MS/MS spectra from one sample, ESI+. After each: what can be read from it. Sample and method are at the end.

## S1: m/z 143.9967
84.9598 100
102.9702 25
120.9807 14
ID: Likely calcium adduct ion: CaC4H5N2Na+. Confidence 0.80. Retention time: 1.7 min.

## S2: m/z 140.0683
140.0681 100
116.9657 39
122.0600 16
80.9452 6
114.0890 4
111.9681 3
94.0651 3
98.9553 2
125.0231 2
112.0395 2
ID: Likely inorganic or metal-containing ion. This scan alone may not settle the call. Confidence 0.78. Retention time: 1.7 min.

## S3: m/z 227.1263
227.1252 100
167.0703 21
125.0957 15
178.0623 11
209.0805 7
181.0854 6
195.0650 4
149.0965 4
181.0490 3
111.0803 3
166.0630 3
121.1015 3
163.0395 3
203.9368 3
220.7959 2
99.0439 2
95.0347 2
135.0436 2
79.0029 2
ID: Losses from the precursor: C2H6O to 181.0854. Low-mass fragments fit 149.0965 C10H13O+, 125.0957 C8H13O+, 121.1015 C9H13+, 111.0803 C7H11O+, 99.0439 C5H7O2+, 95.0347 C3H3N4+. Retention time: 1.8 min.

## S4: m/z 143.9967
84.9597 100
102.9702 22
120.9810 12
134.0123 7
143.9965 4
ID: Likely calcium adduct ion: CaC4H5N2Na+. Confidence 0.80. Retention time: 1.9 min.

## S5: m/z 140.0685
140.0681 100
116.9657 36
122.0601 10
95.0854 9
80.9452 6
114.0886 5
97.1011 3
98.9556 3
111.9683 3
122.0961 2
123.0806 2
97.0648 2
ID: Likely inorganic or metal-containing ion. This scan alone may not settle the call. Confidence 0.78. Retention time: 1.9 min.

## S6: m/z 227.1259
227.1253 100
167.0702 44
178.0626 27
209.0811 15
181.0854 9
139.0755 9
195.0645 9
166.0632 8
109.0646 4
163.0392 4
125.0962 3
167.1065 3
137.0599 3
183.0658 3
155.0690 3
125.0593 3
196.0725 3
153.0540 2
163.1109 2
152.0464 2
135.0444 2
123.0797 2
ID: Low-mass fragments fit 125.0962 C8H13O+, 125.0593 C7H9O2+, 109.0646 C7H9O+. Retention time: 1.9 min.

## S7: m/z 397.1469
397.1461 100 [C17H26NaO9+ (precursor)]
234.0863 12 [C11H15NaO4+•]
235.0941 12 [C11H16NaO4+]
185.0418 3 [C6H10NaO5+]
219.0626 2 [C10H12NaO4+]
366.1265 2
367.1331 2
ID: [M+Na]+ of C17H26O9; a weak lead is Dihydrosyringin, COc1cc(CCCO)cc(OC)c1OC1OC(CO)C(O)C(O)C1O or something close to it. Likely class: Organooxygen compounds. Confidence 0.54. Retention time: 1.9 min.
Chance of each structure for C17H26O9 [M+Na]+: Dihydrosyringin, COc1cc(CCCO)cc(OC)c1OC1OC(CO)C(O)C(O)C1O: 54%; none of these: 46%

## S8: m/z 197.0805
151.0389 100 [C8H7O3+ (loss of C2H6O)]
179.0702 34 [C10H11O3+ (loss of H2O)]
125.0596 21 [C7H9O2+ (loss of C3H4O2)]
182.0574 16 [C9H10O4+•]
197.0802 14 [C10H13O4+ (precursor)]
137.0598 5 [C8H9O2+ (loss of C2H4O2)]
ID: [M+H]+ of C10H12O4; best candidate, uncertain: beta-Hydroxypropiovanillone, COc1cc(C(=O)CCO)ccc1O. Likely class: Organooxygen compounds. Confidence 0.59. Retention time: 1.9 min.
Chance of each structure for C10H12O4 [M+H]+: beta-Hydroxypropiovanillone, COc1cc(C(=O)CCO)ccc1O: 59%; 3-hydroxy-1-(3-hydroxy-4-methoxyphenyl)propan-1-one, COc1ccc(C(=O)CCO)cc1O: 3%; none of these: 38%

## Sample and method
Study organism: Homo sapiens
Acquired on: Q Exactive
Study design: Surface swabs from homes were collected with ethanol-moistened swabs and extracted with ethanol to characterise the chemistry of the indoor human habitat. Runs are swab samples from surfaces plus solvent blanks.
Setting: house
Material: surface swab
Extract: ethanol
Project: Homechem LCMS data
